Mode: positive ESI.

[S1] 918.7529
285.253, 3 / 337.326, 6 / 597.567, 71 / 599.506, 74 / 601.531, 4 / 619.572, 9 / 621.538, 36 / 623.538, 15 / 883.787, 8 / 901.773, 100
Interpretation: Ion formula C59H100NO6+; adduct and structure open. Likely class: Glycerolipids. RT 1577 s.
Peak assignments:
- 623.538 = C42H71O3+
- 599.506 = C42H65NO+•

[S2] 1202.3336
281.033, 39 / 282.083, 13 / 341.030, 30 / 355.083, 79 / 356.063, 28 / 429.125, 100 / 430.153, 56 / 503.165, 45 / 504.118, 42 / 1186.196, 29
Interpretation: Reads as siloxane background ion. A better scan would help confirm this. RT 1551 s.

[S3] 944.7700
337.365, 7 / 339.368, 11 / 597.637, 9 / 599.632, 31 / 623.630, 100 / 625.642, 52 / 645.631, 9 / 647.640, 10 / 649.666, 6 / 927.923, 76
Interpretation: Tentative composition C61H102NO6+. RT 1600 s.

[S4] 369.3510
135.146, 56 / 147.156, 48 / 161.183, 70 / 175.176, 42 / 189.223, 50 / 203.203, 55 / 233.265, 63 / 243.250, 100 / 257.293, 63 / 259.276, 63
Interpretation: Ion formula C27H45+; adduct and structure open. A better scan would help confirm this. Much of the strong signal is not assigned to this ion. RT 1547 s.

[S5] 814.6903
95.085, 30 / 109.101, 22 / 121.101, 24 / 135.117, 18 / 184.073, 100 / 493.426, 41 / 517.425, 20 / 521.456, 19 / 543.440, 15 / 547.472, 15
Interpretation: Fragments with one fitting formula: 135.117 C10H15+, 121.101 C9H13+, 109.101 C8H13+, 95.085 C7H11+. No confident formula. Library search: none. RT 1558 s.

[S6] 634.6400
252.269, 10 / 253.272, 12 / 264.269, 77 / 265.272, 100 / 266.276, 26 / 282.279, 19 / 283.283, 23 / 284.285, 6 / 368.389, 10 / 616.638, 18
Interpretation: Ion formula C42H82NO2+; adduct and structure open. The selected precursor is its M+2 isotope peak. RT 1521 s.

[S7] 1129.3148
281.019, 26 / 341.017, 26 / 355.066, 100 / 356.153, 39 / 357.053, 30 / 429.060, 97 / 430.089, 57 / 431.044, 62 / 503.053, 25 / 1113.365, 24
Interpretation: Reads as siloxane background ion. A better scan would help confirm this. RT 1530 s.

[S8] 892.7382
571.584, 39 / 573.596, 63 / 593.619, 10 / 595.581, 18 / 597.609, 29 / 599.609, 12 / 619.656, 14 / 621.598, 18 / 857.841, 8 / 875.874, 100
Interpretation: Tentative composition C57H98NO6+. A better scan would help confirm this. RT 1574 s.

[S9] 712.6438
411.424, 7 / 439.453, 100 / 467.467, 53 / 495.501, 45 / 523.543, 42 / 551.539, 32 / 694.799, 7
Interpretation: Tentative composition C43H86NO6+. A better scan would help confirm this. RT 1561 s.

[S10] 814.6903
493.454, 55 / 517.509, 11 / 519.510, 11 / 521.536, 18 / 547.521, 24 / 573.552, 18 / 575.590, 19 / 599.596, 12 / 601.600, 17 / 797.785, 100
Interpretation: Tentative composition C51H92NO6+. RT 1559 s.

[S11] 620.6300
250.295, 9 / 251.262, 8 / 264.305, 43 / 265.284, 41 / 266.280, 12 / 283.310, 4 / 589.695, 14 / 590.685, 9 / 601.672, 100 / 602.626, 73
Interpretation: Reads as inorganic or metal-containing ion. A better scan would help confirm this. RT 1501 s.

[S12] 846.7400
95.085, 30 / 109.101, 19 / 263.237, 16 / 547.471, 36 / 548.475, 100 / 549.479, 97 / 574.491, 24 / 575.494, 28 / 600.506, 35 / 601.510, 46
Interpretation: Fragments with one fitting formula: 109.101 C8H13+, 95.085 C7H11+. No confident formula. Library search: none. RT 1607 s.

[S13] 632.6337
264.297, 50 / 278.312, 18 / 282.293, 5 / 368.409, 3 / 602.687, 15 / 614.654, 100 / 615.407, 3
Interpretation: Tentative composition C42H82NO2+. A better scan would help confirm this. Much of the strong signal is not assigned to this ion. RT 1514 s.

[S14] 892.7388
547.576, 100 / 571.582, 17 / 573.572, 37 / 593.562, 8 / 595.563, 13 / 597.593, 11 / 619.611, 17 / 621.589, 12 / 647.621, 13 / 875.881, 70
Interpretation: Tentative composition C57H98NO6+. RT 1583 s.

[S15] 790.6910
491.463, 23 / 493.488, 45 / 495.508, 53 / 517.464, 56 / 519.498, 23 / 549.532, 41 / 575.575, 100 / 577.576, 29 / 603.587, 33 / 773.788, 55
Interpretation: Tentative composition C49H92NO6+. RT 1585 s.

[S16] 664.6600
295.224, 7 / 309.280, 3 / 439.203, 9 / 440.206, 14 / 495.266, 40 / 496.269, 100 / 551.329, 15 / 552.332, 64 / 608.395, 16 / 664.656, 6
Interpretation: Tentative composition C43H86NO3+. Much of the strong signal is not assigned to this ion. RT 1544 s.

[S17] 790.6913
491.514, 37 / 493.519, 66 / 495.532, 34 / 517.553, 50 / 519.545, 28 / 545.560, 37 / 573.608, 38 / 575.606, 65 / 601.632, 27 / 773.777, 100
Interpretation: Tentative composition C49H92NO6+. A better scan would help confirm this. RT 1574 s.

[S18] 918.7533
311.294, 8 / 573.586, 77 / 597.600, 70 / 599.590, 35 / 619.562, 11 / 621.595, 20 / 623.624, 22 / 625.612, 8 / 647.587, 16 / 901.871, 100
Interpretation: Tentative composition C59H100NO6+. RT 1587 s.

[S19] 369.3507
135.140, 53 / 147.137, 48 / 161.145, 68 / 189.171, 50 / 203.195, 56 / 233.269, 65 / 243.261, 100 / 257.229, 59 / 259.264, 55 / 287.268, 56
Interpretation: Ion formula C27H45+; adduct and structure open. A better scan would help confirm this. Much of the strong signal is not assigned to this ion. RT 1524 s.

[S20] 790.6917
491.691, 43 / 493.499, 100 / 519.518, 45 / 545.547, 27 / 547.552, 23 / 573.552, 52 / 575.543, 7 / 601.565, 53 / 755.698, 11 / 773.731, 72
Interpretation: Tentative composition C49H92NO6+. RT 1566 s.

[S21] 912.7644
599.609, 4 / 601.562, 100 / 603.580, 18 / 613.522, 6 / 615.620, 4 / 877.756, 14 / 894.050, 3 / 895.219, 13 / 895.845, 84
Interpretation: Tentative composition C57H102NO7+. A better scan would help confirm this. RT 1585 s.

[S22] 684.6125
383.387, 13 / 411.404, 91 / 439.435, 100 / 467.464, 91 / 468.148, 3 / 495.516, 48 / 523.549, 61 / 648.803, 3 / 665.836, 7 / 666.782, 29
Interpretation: Ion formula C41H82NO6+; adduct and structure open. A better scan would help confirm this. RT 1519 s.

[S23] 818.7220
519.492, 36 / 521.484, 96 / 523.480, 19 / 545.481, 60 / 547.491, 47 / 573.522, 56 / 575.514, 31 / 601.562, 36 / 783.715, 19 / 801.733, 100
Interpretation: Tentative composition C51H96NO6+. RT 1609 s.

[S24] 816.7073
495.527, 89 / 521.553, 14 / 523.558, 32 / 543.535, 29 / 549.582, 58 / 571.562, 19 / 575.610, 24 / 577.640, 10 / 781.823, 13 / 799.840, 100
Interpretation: Tentative composition C51H94NO6+. A better scan would help confirm this. RT 1592 s.

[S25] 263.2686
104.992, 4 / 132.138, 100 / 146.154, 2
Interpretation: Tentative composition C14H35N2O2+. RT 1504 s.
Peak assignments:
- 132.138 = C7H18NO+ (C7H17NO lost)

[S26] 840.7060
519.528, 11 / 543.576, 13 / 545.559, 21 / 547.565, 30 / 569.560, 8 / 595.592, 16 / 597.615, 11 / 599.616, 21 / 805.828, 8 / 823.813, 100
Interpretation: Tentative composition C53H94NO6+. A better scan would help confirm this. RT 1557 s.

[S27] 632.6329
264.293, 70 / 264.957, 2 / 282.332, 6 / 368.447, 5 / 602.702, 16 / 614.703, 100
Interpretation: Tentative composition C42H82NO2+. A better scan would help confirm this. Much of the strong signal is not assigned to this ion. RT 1523 s.

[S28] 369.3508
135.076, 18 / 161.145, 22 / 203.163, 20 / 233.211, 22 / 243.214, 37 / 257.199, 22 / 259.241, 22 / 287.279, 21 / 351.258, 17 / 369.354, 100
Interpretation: Ion formula C27H45+; adduct and structure open. A better scan would help confirm this. RT 1536 s.

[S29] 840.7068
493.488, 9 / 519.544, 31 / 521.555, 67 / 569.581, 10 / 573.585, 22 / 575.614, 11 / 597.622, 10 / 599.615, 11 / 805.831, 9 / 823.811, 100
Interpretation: Tentative composition C53H94NO6+. RT 1569 s.

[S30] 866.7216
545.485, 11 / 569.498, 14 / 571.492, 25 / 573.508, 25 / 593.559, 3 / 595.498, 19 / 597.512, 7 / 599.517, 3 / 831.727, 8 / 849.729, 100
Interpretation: Tentative composition C55H96NO6+. Much of the strong signal is not assigned to this ion. RT 1562 s.

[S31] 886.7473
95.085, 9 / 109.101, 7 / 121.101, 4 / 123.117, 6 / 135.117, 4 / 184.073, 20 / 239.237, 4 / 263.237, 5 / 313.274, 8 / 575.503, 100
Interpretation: Likely formula C55H96O7 ([M+NH4]+, ion C55H100NO7+). Likely class: Glycerolipids. RT 1581 s.
Peak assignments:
- 575.503 = C37H67O4+
- 313.274 = C19H37O3+
- 263.237 = C18H31O+
- 239.237 = C16H31O+
- 184.073 = C9H12O4+•
- 135.117 = C10H15+
- 123.117 = C9H15+
- 121.101 = C9H13+
- 109.101 = C8H13+
- 95.085 = C7H11+

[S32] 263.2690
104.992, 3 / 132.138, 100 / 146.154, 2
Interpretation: Tentative composition C14H35N2O2+. RT 1527 s.
Peak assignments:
- 132.138 = C7H18NO+ (C7H17NO lost)

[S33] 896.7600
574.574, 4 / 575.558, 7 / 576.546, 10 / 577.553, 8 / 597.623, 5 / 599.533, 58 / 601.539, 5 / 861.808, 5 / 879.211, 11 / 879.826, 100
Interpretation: Ion formula C57H100NO6+; adduct and structure open. The selected precursor is its M+2 isotope peak. RT 1609 s.

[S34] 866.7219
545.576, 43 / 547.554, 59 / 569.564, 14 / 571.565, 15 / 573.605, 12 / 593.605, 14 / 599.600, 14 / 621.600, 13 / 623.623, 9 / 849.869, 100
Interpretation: Tentative composition C55H96NO6+. A better scan would help confirm this. RT 1575 s.

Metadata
Instrument: LTQ Velos ETD
Preparation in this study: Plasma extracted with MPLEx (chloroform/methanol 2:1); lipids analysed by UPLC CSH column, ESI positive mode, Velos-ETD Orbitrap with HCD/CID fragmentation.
Run type: pooled QC
Method: LC-MS/MS lipidomics, positive mode
Data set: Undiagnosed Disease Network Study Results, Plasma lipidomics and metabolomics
